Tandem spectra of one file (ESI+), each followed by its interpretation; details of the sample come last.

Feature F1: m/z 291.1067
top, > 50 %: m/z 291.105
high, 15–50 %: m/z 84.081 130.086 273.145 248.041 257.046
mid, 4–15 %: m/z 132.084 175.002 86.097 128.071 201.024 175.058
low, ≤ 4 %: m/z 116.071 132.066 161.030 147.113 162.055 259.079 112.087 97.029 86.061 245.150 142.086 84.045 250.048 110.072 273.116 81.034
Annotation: Fragments with one fitting formula: 142.086 C7H12NO2+, 132.066 C5H10NO3+, 130.086 C6H12NO2+, 128.071 C6H10NO2+, 116.071 C5H10NO2+, 112.087 C5H10N3+, 97.029 C5H5O2+, 86.097 C5H12N+, 86.061 C4H8NO+, 84.081 C5H10N+, 84.045 C4H6NO+. Often a marker: 84.081 (lysine or pipecolate immonium); isomers are possible. RT 0.3 min.

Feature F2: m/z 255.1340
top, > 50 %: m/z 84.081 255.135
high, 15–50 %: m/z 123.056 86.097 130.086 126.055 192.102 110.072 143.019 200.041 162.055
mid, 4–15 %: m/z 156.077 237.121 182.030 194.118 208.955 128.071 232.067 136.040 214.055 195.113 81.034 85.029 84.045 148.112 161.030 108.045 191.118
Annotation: Likely formula C12H18N2O4 ([M+H]+, ion C12H19N2O4+). Class: Carboxylic acids and derivatives. RT 0.3 min.
Peak formulas, by exact mass: 81.034 C5H5O+; 84.045 C4H6NO+; 84.081 C5H10N+; 85.029 C4H5O2+; 86.097 C5H12N+; 108.045 C6H6NO+; 123.056 C6H7N2O+; 126.055 C6H8NO2+; 128.071 C6H10NO2+; 130.086 C6H12NO2+; 136.040 C7H6NO2+; 148.112 C10H14N+; 162.055 C9H8NO2+; 191.118 C11H15N2O+; 192.102 C11H14NO2+; 194.118 C11H16NO2+; 195.113 C10H15N2O2+; 255.135 precursor

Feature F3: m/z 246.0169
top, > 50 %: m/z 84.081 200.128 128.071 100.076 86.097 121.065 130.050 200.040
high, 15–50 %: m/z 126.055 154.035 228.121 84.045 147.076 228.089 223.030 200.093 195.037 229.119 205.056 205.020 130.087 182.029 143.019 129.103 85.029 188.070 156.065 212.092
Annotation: Fragments with one fitting formula: 130.050 C5H8NO3+, 126.055 C6H8NO2+, 85.029 C4H5O2+, 84.045 C4H6NO+. Often a marker: 84.045 (glutamate or glutamine fragment); isomers are possible. RT 0.4 min.

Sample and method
Species: Mus musculus
Instrument: Q Exactive
Preparation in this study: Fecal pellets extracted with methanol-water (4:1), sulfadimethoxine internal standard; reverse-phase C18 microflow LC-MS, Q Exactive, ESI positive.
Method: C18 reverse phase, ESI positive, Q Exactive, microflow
Treatment: iron-deficient diet
Health: healthy
Time: day 0
Diet phase: returned to normal diet
Extract: methanol-water (4:1)
Material: feces
Dataset: 09182020 Mouse diet study microflow
Tags: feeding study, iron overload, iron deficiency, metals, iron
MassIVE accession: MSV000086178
